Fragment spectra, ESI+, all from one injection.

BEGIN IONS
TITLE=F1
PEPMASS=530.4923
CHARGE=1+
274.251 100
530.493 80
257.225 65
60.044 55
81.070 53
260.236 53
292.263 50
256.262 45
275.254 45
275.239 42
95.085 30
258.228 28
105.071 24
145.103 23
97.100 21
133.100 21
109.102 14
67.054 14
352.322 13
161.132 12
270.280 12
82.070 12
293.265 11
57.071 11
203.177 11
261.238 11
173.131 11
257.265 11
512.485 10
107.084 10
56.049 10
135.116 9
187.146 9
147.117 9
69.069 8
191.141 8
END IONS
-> Ion formula probably C35H64NO2+. A better scan would help confirm this. Retention time: 643 s.

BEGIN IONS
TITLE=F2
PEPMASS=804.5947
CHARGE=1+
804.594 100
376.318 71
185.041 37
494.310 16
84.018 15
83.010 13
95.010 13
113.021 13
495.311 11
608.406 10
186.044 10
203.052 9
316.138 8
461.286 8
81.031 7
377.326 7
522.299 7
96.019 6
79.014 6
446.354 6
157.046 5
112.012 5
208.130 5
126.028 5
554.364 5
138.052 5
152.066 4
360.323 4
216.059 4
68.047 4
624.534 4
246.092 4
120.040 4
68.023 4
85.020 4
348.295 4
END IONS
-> Small ions: 96.019 C3H2N3O+, 68.023 C2H2N3+. Retention time: 658 s.

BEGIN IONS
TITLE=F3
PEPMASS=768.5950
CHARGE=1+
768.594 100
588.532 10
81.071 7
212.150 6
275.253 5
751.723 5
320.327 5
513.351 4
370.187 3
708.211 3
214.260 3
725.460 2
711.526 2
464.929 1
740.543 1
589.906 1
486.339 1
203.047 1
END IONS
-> Ion formula probably C44H82NO9+. Another ion of the same compound would help confirm this. Retention time: 632 s.

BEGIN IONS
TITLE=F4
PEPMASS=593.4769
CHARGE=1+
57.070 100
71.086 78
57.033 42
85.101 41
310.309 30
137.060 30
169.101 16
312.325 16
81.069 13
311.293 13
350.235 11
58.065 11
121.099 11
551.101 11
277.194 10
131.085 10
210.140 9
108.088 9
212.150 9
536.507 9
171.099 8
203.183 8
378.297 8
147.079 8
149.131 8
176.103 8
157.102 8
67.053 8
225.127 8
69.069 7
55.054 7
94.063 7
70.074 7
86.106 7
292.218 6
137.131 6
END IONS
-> Small ions: 71.086 C5H11+, 57.070 C4H9+, 57.033 C3H5O+. Retention time: 581 s.

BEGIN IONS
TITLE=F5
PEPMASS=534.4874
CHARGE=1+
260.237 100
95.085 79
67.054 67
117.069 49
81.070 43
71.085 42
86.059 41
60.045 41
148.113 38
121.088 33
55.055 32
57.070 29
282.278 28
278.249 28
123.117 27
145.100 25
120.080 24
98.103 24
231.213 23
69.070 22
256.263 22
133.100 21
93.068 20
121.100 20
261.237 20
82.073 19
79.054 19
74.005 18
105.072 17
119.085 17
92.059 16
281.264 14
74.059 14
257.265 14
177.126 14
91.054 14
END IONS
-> Ion formula probably C34H64NO3+. Another ion of the same compound would help confirm this. Retention time: 626 s.

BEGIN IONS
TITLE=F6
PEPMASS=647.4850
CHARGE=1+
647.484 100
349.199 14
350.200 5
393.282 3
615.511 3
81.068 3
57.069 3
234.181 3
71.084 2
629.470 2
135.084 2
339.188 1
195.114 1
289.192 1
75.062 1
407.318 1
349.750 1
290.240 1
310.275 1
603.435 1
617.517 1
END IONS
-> Peaks explained: 393.282 C20H41O7+, 57.069 C4H9+. Ion formula probably C37H68NaO7+. Retention time: 624 s.

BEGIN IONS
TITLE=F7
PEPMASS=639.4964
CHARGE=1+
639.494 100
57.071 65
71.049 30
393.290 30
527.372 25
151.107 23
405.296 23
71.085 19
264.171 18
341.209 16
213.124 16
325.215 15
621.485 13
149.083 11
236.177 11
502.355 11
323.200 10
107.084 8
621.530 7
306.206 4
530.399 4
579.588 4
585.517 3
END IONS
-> Precursor loses H2O to 621.485. Small ions: 151.107 C5H15N2O3+, 71.085 C5H11+. Retention time: 647 s.

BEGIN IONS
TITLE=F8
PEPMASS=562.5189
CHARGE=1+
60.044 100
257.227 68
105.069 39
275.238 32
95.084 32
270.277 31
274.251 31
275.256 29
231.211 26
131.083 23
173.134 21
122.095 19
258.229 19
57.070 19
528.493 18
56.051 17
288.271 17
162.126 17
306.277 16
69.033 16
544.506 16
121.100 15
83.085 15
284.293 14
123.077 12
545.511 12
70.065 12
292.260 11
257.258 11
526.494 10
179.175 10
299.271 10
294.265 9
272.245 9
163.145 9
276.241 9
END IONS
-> A weak lead: Cer 36:3;O2, C36H67NO3, [M+H]+. A better scan would help confirm this. Retention time: 666 s.

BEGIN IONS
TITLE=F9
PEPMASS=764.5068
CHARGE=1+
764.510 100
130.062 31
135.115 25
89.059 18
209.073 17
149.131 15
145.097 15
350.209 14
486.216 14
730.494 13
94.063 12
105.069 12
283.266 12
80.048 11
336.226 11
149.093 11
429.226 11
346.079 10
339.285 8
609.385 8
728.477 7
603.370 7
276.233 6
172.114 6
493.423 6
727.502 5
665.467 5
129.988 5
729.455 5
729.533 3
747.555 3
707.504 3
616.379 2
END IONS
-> Small ions: 145.097 C6H13N2O2+, 105.069 C8H9+, 89.059 C4H9O2+. Commonly read as 89.059 (polyethylene glycol unit), though other structures fit. Retention time: 550 s.

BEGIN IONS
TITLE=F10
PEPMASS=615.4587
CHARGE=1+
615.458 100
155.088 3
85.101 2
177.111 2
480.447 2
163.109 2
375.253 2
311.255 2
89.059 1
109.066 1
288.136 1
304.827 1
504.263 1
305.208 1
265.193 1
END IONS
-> Small ions: 89.059 C4H9O2+, 85.101 C6H13+. Commonly read as 89.059 (polyethylene glycol unit), though other structures fit. Retention time: 636 s.

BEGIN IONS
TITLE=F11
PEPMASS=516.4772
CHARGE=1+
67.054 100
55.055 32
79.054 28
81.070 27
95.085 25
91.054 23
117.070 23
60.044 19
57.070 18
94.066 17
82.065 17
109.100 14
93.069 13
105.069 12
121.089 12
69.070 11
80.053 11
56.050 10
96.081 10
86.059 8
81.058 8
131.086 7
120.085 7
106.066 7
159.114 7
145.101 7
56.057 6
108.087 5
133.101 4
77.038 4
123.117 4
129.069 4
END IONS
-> Fragment formulas: 81.070 C6H9+, 79.054 C6H7+, 67.054 C5H7+, 55.055 C4H7+. Ion formula probably C34H62NO2+. Retention time: 625 s.

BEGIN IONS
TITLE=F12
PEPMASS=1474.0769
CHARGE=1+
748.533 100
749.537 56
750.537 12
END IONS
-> Ion formula probably C82H150N2NaO18+. Another ion of the same compound would help confirm this. Much of the strong signal is not assigned to this ion. Retention time: 550 s.

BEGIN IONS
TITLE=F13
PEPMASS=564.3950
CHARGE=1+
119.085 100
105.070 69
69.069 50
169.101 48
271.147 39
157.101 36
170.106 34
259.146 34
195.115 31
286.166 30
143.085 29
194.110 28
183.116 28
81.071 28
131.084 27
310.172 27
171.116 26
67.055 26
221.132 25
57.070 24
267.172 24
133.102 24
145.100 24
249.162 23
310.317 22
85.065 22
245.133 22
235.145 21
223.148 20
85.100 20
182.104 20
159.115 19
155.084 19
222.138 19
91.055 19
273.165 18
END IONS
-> Small ions: 119.085 C9H11+, 105.070 C8H9+, 69.069 C5H9+. Retention time: 526 s.

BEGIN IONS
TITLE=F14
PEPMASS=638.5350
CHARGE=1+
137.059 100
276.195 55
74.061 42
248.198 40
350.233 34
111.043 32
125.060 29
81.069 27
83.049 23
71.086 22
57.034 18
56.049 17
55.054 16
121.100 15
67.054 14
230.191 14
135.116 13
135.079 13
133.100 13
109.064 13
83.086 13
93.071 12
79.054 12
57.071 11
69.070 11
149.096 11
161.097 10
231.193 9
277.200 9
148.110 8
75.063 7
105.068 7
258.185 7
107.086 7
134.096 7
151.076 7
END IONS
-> Likely formula C38H71NO6 ([M+H]+, ion C38H72NO6+). A better scan would help confirm this. Retention time: 569 s.

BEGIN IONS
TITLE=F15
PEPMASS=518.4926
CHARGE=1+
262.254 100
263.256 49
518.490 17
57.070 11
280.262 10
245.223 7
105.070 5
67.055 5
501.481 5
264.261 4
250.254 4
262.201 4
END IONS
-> Composition C34H64NO2+; not identified further. A better scan would help confirm this. Retention time: 657 s.

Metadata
Source: Tunicata
Acquired on: 6545 Q-TOF LC/MS
Preparation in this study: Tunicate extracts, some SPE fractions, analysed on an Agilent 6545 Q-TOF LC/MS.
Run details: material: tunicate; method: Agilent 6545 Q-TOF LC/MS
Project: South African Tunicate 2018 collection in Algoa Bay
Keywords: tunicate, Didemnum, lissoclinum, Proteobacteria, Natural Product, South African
